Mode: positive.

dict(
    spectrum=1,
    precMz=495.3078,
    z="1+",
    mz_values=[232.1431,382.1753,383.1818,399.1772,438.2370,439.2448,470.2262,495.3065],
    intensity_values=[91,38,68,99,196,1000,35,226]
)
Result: Precursor loses C4H8 to 439.2448. Candidate ion formulas, none certain: C29H44NaO5+, score 0.08. Retention 1221 s.

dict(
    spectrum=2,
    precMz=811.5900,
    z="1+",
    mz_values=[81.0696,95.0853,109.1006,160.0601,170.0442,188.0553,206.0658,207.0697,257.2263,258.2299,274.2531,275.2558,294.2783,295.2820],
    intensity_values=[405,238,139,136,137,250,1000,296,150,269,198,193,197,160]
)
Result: Fragments with one fitting formula: 160.0601 C6H10NO4+, 109.1006 C8H13+, 95.0853 C7H11+, 81.0696 C6H9+. Retention 1208 s.

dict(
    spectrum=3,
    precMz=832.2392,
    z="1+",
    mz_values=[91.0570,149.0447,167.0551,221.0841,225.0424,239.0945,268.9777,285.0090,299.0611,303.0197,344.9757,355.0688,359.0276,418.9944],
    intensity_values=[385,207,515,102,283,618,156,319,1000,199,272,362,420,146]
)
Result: Reads as siloxane background ion. Retention 1279 s.

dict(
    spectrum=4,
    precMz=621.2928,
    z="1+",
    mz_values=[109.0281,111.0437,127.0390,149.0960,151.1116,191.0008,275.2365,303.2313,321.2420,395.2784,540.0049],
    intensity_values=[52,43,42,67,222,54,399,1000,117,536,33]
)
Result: Fragments with one fitting formula: 151.1116 C10H15O+, 149.0960 C10H13O+, 109.0281 C6H5O2+. Candidate ion formulas, none certain: C29H49O12S+, score 0.42. Retention 1084 s.

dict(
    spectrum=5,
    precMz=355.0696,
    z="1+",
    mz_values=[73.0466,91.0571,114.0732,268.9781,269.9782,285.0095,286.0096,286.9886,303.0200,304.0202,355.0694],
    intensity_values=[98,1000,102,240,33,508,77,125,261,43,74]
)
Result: Reads as siloxane background ion. Retention 1386 s.

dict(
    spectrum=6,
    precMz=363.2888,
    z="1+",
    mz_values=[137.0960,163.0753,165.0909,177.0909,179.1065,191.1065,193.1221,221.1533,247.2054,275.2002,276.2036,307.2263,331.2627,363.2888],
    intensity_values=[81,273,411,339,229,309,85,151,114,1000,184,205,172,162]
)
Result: Likely formula C23H38O3 ([M+H]+, ion C23H39O3+). Retention 1271 s.
Fragment ions: 137.0960 = C9H13O+ | 163.0753 = C10H11O2+ | 165.0909 = C10H13O2+ | 177.0909 = C11H13O2+ | 179.1065 = C11H15O2+ | 191.1065 = C12H15O2+ | 193.1221 = C12H17O2+ | 221.1533 = C14H21O2+ | 247.2054 = C17H27O+ | 275.2002 = C18H27O2+ loss of C5H12O | 307.2263 = C19H31O3+ loss of C4H8 | 331.2627 = C22H35O2+ loss of CH4O | 363.2888 = C23H39O3+ (precursor)

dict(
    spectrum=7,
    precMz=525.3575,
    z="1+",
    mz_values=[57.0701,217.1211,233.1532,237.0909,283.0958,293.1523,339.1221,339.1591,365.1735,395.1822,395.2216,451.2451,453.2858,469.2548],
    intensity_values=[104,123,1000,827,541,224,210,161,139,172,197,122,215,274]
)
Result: Tentative composition C33H49O5+. Retention 1211 s.
Fragment ions: 57.0701 = C4H9+ | 217.1211 = C14H17O2+ | 233.1532 = C15H21O2+ | 237.0909 = C16H13O2+ | 283.0958 = C17H15O4+ | 293.1523 = C20H21O2+ | 339.1591 = C21H23O4+ | 395.2216 = C25H31O4+

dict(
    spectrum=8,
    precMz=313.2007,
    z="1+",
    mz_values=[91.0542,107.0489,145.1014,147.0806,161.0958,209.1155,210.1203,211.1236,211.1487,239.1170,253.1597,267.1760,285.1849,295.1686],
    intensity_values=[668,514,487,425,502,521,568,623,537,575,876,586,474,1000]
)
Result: The ion is C17H29O5+. This scan alone may not settle the call. Retention 908 s.

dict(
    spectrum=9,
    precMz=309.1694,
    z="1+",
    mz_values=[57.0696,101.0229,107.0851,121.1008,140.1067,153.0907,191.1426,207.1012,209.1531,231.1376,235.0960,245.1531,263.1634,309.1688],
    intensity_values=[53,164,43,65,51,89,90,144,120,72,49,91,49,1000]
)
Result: Likely formula C17H24O5 ([M+H]+, ion C17H25O5+). Retention 1017 s.
Fragment ions: 57.0696 = C4H9+ | 101.0229 = C4H5O3+ | 107.0851 = C8H11+ | 121.1008 = C9H13+ | 153.0907 = C9H13O2+ | 191.1426 = C13H19O+ | 207.1012 = C12H15O3+ | 209.1531 = C13H21O2+ | 231.1376 = C15H19O2+ loss of C2H6O3 | 235.0960 = C13H15O4+ loss of C4H10O | 245.1531 = C16H21O2+ loss of CH2O2 + H2O | 263.1634 = C16H23O3+ loss of CH2O2 | 309.1688 = C17H25O5+ (precursor)

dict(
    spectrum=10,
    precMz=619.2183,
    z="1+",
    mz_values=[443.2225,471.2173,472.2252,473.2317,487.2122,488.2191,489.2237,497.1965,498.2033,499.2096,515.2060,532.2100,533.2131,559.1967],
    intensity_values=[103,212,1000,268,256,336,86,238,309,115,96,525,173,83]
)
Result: Candidate ion formulas, none certain: C35H31N4O7+, score 0.08. Retention 1253 s.

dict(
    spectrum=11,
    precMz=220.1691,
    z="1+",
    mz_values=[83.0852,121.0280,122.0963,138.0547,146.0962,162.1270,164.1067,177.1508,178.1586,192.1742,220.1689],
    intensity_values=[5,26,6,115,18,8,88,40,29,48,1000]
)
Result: Precursor loses CO to 192.1742, C2H2O to 178.1586, C4H8 to 164.1067. Fragments with one fitting formula: 164.1067 C10H14NO+, 162.1270 C11H16N+, 146.0962 C10H12N+. Retention 938 s.

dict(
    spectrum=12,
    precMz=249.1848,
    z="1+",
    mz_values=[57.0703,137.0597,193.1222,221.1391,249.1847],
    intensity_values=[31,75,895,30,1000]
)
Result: [M+H]+ of C16H24O2, probably 3',5'-Bis(tert-butyl)-4'-hydroxyacetophenone, CC(=O)c1cc(C(C)(C)C)c(O)c(C(C)(C)C)c1. Retention 1139 s.
Ranked candidates for C16H24O2 [M+H]+: 3',5'-Bis(tert-butyl)-4'-hydroxyacetophenone, CC(=O)c1cc(C(C)(C)C)c(O)c(C(C)(C)C)c1, p=85% | 1-(3,5-dibutyl-4-hydroxyphenyl)ethanone, CCCCc1cc(C(C)=O)cc(CCCC)c1O, p=4% | none of these, p=11%
Fragment ions: 137.0597 = C8H9O2+ | 193.1222 = C12H17O2+ from *c1cc(C(C)=O)cc(C(C)(C)C)c1O | 249.1847 = C16H25O2+ (precursor)

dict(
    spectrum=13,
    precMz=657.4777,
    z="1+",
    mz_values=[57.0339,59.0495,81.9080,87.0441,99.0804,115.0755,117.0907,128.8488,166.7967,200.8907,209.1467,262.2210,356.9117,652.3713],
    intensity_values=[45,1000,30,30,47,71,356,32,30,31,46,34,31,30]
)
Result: [M+H]+ of C33H68O12, probably PPG (11), CC(O)COC(C)COC(C)COC(C)COC(C)COC(C)COC(C)COC(C)COC(C)COC(C)COC(C)CO. Class: Organooxygen compounds. This scan alone may not settle the call. Retention 996 s.
Ranked candidates for C33H68O12 [M+H]+: PPG (11), CC(O)COC(C)COC(C)COC(C)COC(C)COC(C)COC(C)COC(C)COC(C)COC(C)COC(C)CO, p=82% | none of these, p=18%
Fragment ions: 57.0339 = C3H5O+ | 59.0495 = C3H7O+ | 99.0804 = C6H11O+ | 115.0755 = C6H11O2+ | 117.0907 = C6H13O2+

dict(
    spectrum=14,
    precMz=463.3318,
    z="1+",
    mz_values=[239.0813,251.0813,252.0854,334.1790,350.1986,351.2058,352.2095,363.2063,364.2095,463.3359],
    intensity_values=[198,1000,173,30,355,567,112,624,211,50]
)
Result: [M+H]+ of C30H42N2O2; a weak lead is 1,4-bis(octylamino)anthracene-9,10-dione, CCCCCCCCNc1ccc(NCCCCCCCC)c2c1C(=O)c1ccccc1C2=O or something close to it. Class: Anthracenes. Retention 1429 s.
Ranked candidates for C30H42N2O2 [M+H]+: 1,4-bis(octylamino)anthracene-9,10-dione, CCCCCCCCNc1ccc(NCCCCCCCC)c2c1C(=O)c1ccccc1C2=O, p=26% | 1,4-bis(2-ethylhexylamino)anthracene-9,10-dione, CCCCC(CC)CNc1ccc(NCC(CC)CCCC)c2c1C(=O)c1ccccc1C2=O, p=26% | none of these, p=48%
Fragment ions: 239.0813 = C14H11N2O2+ | 251.0813 = C15H11N2O2+ | 350.1986 = C22H26N2O2+• | 351.2058 = C22H27N2O2+ | 363.2063 = C23H27N2O2+ | 463.3359 = C30H43N2O2+ (precursor)

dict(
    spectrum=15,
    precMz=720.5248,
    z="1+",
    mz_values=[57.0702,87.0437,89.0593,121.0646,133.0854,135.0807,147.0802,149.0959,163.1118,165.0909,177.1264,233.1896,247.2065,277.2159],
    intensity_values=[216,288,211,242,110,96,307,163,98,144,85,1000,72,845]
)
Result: Likely formula C38H70O11 ([M+NH4]+, ion C38H74NO11+). Retention 1211 s.
Fragment ions: 57.0702 = C4H9+ | 87.0437 = C4H7O2+ | 121.0646 = C8H9O+ | 135.0807 = C9H11O+ | 147.0802 = C10H11O+ | 149.0959 = C10H13O+ | 163.1118 = C11H15O+ | 165.0909 = C10H13O2+ | 177.1264 = C12H17O+ | 233.1896 = C16H25O+ | 277.2159 = C18H29O2+

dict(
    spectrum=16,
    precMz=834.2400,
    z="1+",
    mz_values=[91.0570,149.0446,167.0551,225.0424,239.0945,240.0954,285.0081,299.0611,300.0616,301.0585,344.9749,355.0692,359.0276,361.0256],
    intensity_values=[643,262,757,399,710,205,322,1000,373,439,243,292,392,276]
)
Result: Fragments with one fitting formula: 149.0446 C5H9O5+. Retention 1266 s.

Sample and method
Species: Ostreopsis
MS platform: LTQ Orbitrap Elite
This injection: extract: PPL solid phase extraction at pH 8; material: culture supernatant
Title: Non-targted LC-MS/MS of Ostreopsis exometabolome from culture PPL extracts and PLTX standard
